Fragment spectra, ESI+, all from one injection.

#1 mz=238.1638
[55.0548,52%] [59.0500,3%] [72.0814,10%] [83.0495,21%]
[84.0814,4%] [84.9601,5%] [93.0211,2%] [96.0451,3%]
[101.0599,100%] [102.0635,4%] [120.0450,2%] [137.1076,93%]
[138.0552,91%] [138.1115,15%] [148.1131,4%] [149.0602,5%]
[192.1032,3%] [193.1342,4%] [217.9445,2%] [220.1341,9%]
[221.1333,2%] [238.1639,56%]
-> The ion is C13H21N2O2+. The selected precursor is its M+1 isotope peak. Eluted at 46 s.

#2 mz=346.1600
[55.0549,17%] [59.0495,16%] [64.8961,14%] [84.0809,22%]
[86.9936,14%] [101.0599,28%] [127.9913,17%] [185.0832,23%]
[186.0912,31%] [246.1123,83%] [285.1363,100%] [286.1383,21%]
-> Fragments with one fitting formula: 84.0809 C5H10N+, 59.0495 C3H7O+, 55.0549 C4H7+. Possible markers: 84.0809 (lysine or pipecolate immonium). No confident formula. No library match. Eluted at 47 s.

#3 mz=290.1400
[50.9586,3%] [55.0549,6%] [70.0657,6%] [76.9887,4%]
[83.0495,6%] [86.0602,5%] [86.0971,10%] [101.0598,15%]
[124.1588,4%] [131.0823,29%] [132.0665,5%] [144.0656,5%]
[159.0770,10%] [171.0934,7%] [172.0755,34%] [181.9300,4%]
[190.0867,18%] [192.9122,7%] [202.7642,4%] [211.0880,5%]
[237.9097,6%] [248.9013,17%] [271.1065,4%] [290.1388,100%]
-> Best ion formula, uncertain: C16H20NO4+. This scan alone may not settle the call. Eluted at 47 s.
Peak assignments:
  290.1388 C16H20NO4+ (precursor)
  190.0867 C11H12NO2+
  172.0755 C11H10NO+
  144.0656 C6H10NO3+
  132.0665 C5H10NO3+
  101.0598 C5H9O2+
  86.0971 C5H12N+
  86.0602 C4H8NO+
  83.0495 C5H7O+
  70.0657 C4H8N+
  55.0549 C4H7+

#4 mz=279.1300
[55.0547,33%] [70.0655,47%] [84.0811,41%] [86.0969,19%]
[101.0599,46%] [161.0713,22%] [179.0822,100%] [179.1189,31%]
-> Fragments with one fitting formula: 84.0811 C5H10N+, 70.0655 C4H8N+, 55.0547 C4H7+. Possible markers: 84.0811 (lysine or pipecolate immonium), 70.0655 (proline immonium). No confident formula. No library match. Eluted at 49 s.

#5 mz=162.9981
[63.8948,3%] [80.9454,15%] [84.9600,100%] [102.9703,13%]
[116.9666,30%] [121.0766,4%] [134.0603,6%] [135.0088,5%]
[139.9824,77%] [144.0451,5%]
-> Likely inorganic or metal-containing ion. This scan alone may not settle the call. Eluted at 49 s.

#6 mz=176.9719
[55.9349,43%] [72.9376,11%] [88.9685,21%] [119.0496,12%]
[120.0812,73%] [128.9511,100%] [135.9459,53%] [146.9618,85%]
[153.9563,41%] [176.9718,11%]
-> Likely inorganic or metal-containing ion. Eluted at 51 s.

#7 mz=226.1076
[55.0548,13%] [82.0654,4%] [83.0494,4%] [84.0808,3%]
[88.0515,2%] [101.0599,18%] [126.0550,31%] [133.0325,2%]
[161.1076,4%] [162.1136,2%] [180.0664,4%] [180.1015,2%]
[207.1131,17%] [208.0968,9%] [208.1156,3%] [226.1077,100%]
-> C11H16NO4+; most likely C11H15NO4 as [M+H]+. No structure assigned. Eluted at 52 s.
Peak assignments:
  226.1077 C11H16NO4+ (precursor)
  208.0968 C11H14NO3+
  180.1015 C10H14NO2+
  180.0664 C9H10NO3+
  126.0550 C6H8NO2+
  101.0599 C5H9O2+
  84.0808 C5H10N+
  83.0494 C5H7O+
  82.0654 C5H8N+
  55.0548 C4H7+
Chance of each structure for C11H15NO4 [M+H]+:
  5-(3-hydroxy-2-methyl-4-oxo-1-pyridinyl)pentanoic acid, Cc1c(O)c(=O)ccn1CCCCC(=O)O 17%
  none of these 83%

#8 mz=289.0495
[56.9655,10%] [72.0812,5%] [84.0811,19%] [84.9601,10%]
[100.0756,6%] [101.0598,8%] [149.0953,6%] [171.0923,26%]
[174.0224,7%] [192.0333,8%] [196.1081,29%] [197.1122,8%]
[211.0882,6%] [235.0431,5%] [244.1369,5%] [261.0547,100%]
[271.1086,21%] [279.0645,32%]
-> Losses from the precursor: CO to 261.0547. Fragments with one fitting formula: 84.0811 C5H10N+. Possible markers: 84.0811 (lysine or pipecolate immonium). No confident formula. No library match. Eluted at 52 s.

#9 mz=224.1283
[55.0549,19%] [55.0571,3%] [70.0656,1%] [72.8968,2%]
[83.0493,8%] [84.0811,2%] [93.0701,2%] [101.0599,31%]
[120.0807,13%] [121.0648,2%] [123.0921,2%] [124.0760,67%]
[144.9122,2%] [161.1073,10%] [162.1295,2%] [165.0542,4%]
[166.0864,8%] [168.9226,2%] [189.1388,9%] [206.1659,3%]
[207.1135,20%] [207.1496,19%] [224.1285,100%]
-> The ion is C12H18NO3+. This scan alone may not settle the call. Eluted at 53 s.
Peak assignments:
  224.1285 C12H18NO3+ (precursor)
  166.0864 C9H12NO2+
  165.0542 C9H9O3+
  124.0760 C7H10NO+
  120.0807 C8H10N+
  101.0599 C5H9O2+
  83.0493 C5H7O+
  55.0549 C4H7+

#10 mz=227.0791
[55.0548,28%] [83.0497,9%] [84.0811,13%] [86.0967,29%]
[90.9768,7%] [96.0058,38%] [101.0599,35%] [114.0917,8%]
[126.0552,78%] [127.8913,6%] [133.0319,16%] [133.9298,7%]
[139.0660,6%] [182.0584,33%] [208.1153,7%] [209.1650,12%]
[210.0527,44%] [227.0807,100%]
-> Likely Tryptophan, NC(Cc1c[nH]c2ccccc12)C(=O)O (C11H12N2O2, [M+Na]+). This scan alone may not settle the call. Eluted at 53 s.
Peak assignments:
  227.0807 C11H12N2NaO2+ (precursor)
  210.0527 C11H9NNaO2+
  182.0584 C10H9NNaO+
  126.0552 C6H8NO2+
  101.0599 C5H9O2+
  96.0058 C2H3NNaO2+
  84.0811 C5H10N+
  83.0497 C5H7O+
  55.0548 C4H7+
Chance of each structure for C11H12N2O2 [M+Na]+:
  Tryptophan, NC(Cc1c[nH]c2ccccc12)C(=O)O 77%
  none of these 23%

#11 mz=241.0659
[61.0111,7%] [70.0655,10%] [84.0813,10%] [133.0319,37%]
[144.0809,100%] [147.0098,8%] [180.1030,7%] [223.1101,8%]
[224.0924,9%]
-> Fragments with one fitting formula: 144.0809 C10H10N+, 84.0813 C5H10N+, 70.0655 C4H8N+. No confident formula. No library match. Eluted at 54 s.

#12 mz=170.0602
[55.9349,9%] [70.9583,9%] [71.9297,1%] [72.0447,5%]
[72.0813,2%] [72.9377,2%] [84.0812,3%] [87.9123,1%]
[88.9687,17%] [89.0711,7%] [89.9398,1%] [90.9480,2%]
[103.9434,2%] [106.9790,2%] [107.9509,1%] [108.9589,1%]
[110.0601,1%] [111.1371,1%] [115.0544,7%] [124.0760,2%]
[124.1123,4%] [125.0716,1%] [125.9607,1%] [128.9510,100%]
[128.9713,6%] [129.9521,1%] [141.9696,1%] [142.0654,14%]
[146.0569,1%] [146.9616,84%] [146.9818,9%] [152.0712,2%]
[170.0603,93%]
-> The ion is C11H8NO+. Much of the strong signal is not assigned to this ion. Eluted at 54 s.

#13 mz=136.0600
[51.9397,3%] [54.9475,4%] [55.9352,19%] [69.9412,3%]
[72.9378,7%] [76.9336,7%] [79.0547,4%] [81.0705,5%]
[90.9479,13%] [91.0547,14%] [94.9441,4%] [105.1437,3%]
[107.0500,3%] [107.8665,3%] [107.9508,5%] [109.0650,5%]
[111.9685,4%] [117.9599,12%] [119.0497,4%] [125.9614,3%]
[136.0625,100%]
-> No confident formula. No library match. Eluted at 56 s.

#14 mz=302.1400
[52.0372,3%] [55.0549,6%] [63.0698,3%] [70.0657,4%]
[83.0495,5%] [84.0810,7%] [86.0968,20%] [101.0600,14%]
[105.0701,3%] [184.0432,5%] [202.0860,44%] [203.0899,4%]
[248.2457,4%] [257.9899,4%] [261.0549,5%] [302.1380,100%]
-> Best ion formula, uncertain: C17H20NO4+. This scan alone may not settle the call. Eluted at 57 s.
Peak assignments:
  302.1380 C17H20NO4+ (precursor)
  202.0860 C12H12NO2+
  105.0701 C8H9+
  101.0600 C5H9O2+
  86.0968 C5H12N+
  84.0810 C5H10N+
  83.0495 C5H7O+
  70.0657 C4H8N+
  55.0549 C4H7+

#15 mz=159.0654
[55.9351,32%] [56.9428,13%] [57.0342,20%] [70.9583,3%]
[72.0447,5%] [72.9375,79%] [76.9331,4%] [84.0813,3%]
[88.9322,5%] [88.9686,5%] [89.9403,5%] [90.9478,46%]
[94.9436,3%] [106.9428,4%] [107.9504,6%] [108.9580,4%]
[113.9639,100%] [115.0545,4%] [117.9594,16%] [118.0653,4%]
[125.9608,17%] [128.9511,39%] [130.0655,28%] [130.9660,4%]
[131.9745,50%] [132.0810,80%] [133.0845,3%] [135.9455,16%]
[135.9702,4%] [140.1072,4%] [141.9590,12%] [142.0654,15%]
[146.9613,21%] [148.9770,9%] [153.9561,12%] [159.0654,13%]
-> Best ion formula, uncertain: C7H11O4+. This spectrum alone may not be enough to confirm it. Much of the strong signal is not assigned to this ion. Eluted at 59 s.

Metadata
Source: Rattus norvegicus
Acquired on: Q Exactive
Preparation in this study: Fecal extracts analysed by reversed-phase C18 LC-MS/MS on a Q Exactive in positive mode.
Sample metadata: material: feces; treatment: prebiotic diet
Data set: ONR Primary - Rat - fecal
MassIVE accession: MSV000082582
